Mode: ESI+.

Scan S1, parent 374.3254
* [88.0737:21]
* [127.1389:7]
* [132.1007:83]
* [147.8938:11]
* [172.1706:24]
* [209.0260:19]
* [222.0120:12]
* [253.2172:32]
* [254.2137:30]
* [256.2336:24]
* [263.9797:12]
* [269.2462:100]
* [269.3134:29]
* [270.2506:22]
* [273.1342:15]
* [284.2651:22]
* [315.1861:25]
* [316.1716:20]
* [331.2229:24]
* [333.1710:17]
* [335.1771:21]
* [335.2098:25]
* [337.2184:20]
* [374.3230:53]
Ion formula C21H44NO4+; adduct and structure open. This scan alone may not settle the call. Much of the strong signal is not assigned to this ion. Retention time: 359 s.

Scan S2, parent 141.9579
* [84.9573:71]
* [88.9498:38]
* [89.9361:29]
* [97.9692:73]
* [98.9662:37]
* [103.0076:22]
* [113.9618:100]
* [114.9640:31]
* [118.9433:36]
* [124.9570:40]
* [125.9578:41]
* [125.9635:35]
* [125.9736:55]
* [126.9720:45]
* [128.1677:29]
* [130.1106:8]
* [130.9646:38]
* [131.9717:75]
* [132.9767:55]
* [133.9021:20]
Reads as inorganic or metal-containing ion. This scan alone may not settle the call. Estimated probability 0.72. Retention time: 601 s.

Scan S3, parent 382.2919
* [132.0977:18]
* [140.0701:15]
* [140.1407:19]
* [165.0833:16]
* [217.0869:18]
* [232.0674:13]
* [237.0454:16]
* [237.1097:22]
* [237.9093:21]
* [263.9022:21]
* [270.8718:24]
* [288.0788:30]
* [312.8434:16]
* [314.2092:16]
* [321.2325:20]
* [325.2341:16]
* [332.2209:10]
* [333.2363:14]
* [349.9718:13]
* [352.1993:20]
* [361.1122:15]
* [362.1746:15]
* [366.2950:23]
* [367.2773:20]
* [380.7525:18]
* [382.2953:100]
Ion formula C20H41NNaO4+; adduct and structure open. This ion alone may not settle the call. Much of the strong signal is not assigned to this ion. Retention time: 339 s.

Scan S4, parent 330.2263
* [84.0431:11] (C4H6NO+)
* [85.0385:3]
* [95.0171:4]
* [95.0830:4]
* [102.0544:12] (C4H8NO2+)
* [105.0414:5]
* [111.1190:4]
* [123.1182:5]
* [127.1141:3]
* [129.9313:4]
* [130.0495:53] (C5H8NO3+)
* [131.0481:7] (C9H7O+)
* [135.9850:3]
* [147.8187:4]
* [147.9299:4]
* [148.0610:100] (C5H10NO4+)
* [148.1065:4]
* [149.0629:10]
* [150.0800:4]
* [183.1743:14] (C12H23O+)
* [199.1824:5]
* [215.0295:5]
* [246.1388:4]
* [255.2066:4]
* [273.0715:4]
* [275.1583:3]
* [284.2213:3]
* [289.7004:6]
* [312.2146:5] (C17H30NO4+ (loss of H2O))
* [330.2281:40] (C17H32NO5+ (precursor))
Best ion formula, uncertain: C17H32NO5+. Estimated probability 0.80. Retention time: 325 s.

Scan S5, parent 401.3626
* [83.0857:4] (C6H11+)
* [85.1020:3]
* [87.0469:4]
* [89.0587:39]
* [90.0606:4]
* [95.0829:4]
* [96.0140:3]
* [97.0999:13] (C7H13+)
* [99.1205:4]
* [107.0724:13]
* [109.0998:3]
* [111.1151:14]
* [113.0999:5]
* [123.1162:3]
* [125.1349:6]
* [125.1435:9]
* [126.1345:5]
* [127.1210:3]
* [133.0854:26]
* [139.1447:4]
* [151.0959:100] (C6H15O4+)
* [151.1269:4]
* [152.0988:30]
* [168.1789:5]
* [169.1942:3]
* [195.2140:5]
* [251.2714:3]
* [339.3247:7] (C22H43O2+ (loss of C2H6O2))
* [340.3289:4]
* [399.3106:8]
* [401.3643:16] (C24H49O4+ (precursor))
Best ion formula, uncertain: C24H49O4+. This ion alone may not settle the call. Estimated probability 0.54. Retention time: 507 s.

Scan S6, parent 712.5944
* [89.0591:22]
* [99.1147:5]
* [111.1153:7] (C8H15+)
* [117.0893:5]
* [127.1504:5]
* [133.0848:54]
* [134.0980:7]
* [135.0990:5]
* [141.1595:5]
* [177.1111:7]
* [197.2248:11] (C14H29+)
* [206.8964:5]
* [284.8205:6]
* [297.0975:6]
* [355.2774:5]
* [381.8482:7]
* [391.1971:5]
* [405.9691:5]
* [411.7657:5]
* [415.2601:6]
* [542.3478:7]
* [586.3990:5]
* [590.5417:6]
* [607.5373:8]
* [608.7679:6]
* [627.8040:6]
* [644.5438:7] (C37H74NO7+ (loss of CH8O3))
* [645.5208:7]
* [695.5628:25] (C38H79O10+ (loss of NH3))
* [696.5681:7]
* [696.6573:5]
* [705.3891:5]
* [709.4659:6]
* [710.1121:5]
* [710.1809:5]
* [712.5939:100] (C38H82NO10+ (precursor))
Best ion formula, uncertain: C38H82NO10+. Estimated probability 0.55. Retention time: 564 s.

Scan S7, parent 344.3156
* [88.0734:36]
* [99.0769:10]
* [105.0311:8]
* [105.9704:5]
* [106.0856:95] (C4H12NO2+)
* [107.0874:9]
* [109.1081:8]
* [110.1009:8]
* [196.8524:9]
* [201.2221:4]
* [271.2614:9] (C17H35O2+ (loss of C3H7NO))
* [276.8795:7]
* [282.2911:5]
* [283.2644:27] (C18H35O2+ (loss of C2H7NO))
* [284.1680:4]
* [284.2637:10]
* [286.2833:6]
* [287.2078:7]
* [303.1446:10]
* [305.2111:7]
* [306.9467:10]
* [309.1798:5]
* [314.2094:6]
* [326.3041:16] (C20H40NO2+ (loss of H2O))
* [337.2039:10]
* [341.1324:6]
* [341.7496:6]
* [342.2884:11]
* [344.3160:100] (C20H42NO3+ (precursor))
Likely formula C20H41NO3 ([M+H]+, ion C20H42NO3+). Likely class: Fatty Acyls. This scan alone may not settle the call. Estimated probability 0.86. Retention time: 412 s.
Ranked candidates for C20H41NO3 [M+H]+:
  N,N-bis(2-hydroxyethyl)hexadecanamide, CCCCCCCCCCCCCCCC(=O)N(CCO)CCO 0.37
  other 0.63

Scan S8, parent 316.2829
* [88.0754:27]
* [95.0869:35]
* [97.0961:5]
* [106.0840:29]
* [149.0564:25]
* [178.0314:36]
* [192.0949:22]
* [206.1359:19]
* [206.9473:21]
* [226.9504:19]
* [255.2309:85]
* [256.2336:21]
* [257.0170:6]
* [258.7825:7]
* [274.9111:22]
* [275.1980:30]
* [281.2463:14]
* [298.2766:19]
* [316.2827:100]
Likely formula C18H37NO3 ([M+H]+, ion C18H38NO3+). Retention time: 340 s.

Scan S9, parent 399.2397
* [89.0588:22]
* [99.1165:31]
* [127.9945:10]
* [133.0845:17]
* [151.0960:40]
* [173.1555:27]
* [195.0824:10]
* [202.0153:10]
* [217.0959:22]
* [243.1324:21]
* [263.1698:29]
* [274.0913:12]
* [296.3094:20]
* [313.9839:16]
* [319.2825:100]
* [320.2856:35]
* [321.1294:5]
Precursor loses SO3 to 319.2825. Low-mass fragments fit 99.1165 C7H15+, 89.0588 C4H9O2+. Retention time: 377 s.

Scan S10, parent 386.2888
* [82.9435:11]
* [84.0517:11]
* [95.0851:11] (C7H11+)
* [102.0575:13]
* [102.0735:11]
* [103.0540:13] (C8H7+)
* [130.0487:78] (C5H8NO3+)
* [131.0501:12]
* [132.1018:14] (C6H14NO2+)
* [133.0845:9]
* [137.1283:6]
* [148.0604:100] (C5H10NO4+)
* [149.0636:13]
* [150.0632:10]
* [150.0803:6]
* [150.1119:10] (C6H16NO3+)
* [150.1290:9] (C10H16N+)
* [167.0394:10]
* [169.1891:9]
* [213.1102:7] (C11H17O4+)
* [221.2250:7] (C16H29+)
* [239.2393:10]
* [240.1287:9]
* [240.2430:7]
* [244.8310:9]
* [266.0869:8]
* [283.2634:22] (C18H35O2+)
* [312.1233:13]
* [325.1606:11]
* [327.1770:12]
* [341.2318:8] (C19H33O5+ (loss of C2H7N))
* [343.1774:8]
* [370.2823:8]
* [378.1197:10]
* [383.9289:7]
* [386.2913:80] (C21H40NO5+ (precursor))
[M+H]+ of C21H39NO5; a weak lead is N-Palmitoyl glutamic acid, CCCCCCCCCCCCCCCC(=O)NC(CCC(=O)O)C(=O)O or something close to it. Estimated probability 0.58. Retention time: 403 s.
Ranked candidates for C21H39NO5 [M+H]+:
  N-Palmitoyl glutamic acid, CCCCCCCCCCCCCCCC(=O)NC(CCC(=O)O)C(=O)O 0.22
  other 0.78

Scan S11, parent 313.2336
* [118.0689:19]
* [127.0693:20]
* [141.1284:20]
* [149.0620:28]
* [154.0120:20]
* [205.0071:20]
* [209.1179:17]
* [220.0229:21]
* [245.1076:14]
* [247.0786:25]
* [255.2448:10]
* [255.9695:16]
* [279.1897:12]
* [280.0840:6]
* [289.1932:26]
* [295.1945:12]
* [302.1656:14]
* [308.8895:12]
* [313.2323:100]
Best ion formula, uncertain: C16H34NaO4+. This ion alone may not settle the call. Much of the strong signal is not assigned to this ion. Retention time: 368 s.

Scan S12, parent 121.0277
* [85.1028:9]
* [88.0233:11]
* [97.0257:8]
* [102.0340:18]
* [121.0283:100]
Best ion formula, uncertain: C7H5O2+. May be an in-source fragment. Retention time: 420 s.

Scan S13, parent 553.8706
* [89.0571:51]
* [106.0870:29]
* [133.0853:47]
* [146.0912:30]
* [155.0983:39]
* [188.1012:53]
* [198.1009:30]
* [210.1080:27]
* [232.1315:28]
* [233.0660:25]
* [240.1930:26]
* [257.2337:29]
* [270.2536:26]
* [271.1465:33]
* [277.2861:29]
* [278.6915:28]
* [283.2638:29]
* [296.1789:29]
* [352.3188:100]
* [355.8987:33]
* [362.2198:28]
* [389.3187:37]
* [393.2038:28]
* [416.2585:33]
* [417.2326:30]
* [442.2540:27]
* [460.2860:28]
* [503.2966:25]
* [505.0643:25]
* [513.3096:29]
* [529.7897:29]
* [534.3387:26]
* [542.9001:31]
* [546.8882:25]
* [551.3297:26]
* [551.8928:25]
Low-mass fragments fit 146.0912 C5H12N3O2+, 106.0870 C4H12NO2+. Retention time: 403 s.

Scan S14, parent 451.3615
* [85.0990:19]
* [87.0438:8] (C4H7O2+)
* [89.0221:7] (C3H5O3+)
* [89.0586:44]
* [99.1135:6]
* [113.1292:7]
* [117.0913:18] (C6H13O2+)
* [133.0858:69]
* [134.0858:6]
* [151.0997:6]
* [169.1948:14] (C12H25+)
* [177.1124:40]
* [195.1212:7] (C8H19O5+)
* [200.2388:6]
* [213.2198:15] (C14H29O+)
* [221.1368:6]
* [222.1422:8]
* [222.8746:6]
* [239.1473:14] (C10H23O6+)
* [239.1803:6] (C18H23+)
* [247.1035:7]
* [254.8319:6]
* [257.2466:22] (C16H33O2+)
* [265.1598:10]
* [283.1742:42] (C12H27O7+)
* [284.1780:6]
* [301.2714:17] (C18H37O3+)
* [303.3138:6]
* [363.3089:8] (C20H43O5+ (loss of C4H8O2))
* [392.6993:6]
* [399.1511:9]
* [406.3604:8]
* [407.3324:7]
* [407.4552:7]
* [415.1964:6]
* [451.3622:100] (C24H51O7+ (precursor))
[M+H]+ of C24H50O7; a weak lead is Hexaethylene glycol monododecyl ether, CCCCCCCCCCCCOCCOCCOCCOCCOCCOCCO or something close to it. Likely class: Organooxygen compounds. Estimated probability 0.52. Retention time: 414 s.
Ranked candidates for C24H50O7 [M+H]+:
  Hexaethylene glycol monododecyl ether, CCCCCCCCCCCCOCCOCCOCCOCCOCCOCCO 0.27
  other 0.73

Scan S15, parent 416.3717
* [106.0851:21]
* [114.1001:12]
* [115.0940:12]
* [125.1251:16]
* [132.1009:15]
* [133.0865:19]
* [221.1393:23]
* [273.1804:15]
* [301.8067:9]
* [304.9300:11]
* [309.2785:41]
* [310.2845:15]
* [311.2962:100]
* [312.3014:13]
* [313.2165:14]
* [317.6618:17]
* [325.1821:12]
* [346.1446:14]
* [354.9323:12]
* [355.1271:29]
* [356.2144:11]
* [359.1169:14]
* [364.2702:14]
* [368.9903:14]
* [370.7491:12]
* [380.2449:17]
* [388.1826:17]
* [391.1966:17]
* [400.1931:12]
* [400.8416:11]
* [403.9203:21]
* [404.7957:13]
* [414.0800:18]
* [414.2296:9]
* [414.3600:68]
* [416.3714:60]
Best ion formula, uncertain: C24H50NO4+. This scan alone may not settle the call. Retention time: 393 s.

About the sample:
Organism listed for the study: Homo sapiens
MS platform: maXis
Study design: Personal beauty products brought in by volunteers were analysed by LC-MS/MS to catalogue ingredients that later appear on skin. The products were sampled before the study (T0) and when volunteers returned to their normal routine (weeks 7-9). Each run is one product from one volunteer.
Method: UPLC-Q-TOF maXis positive mode
Material: personal beauty product
Title: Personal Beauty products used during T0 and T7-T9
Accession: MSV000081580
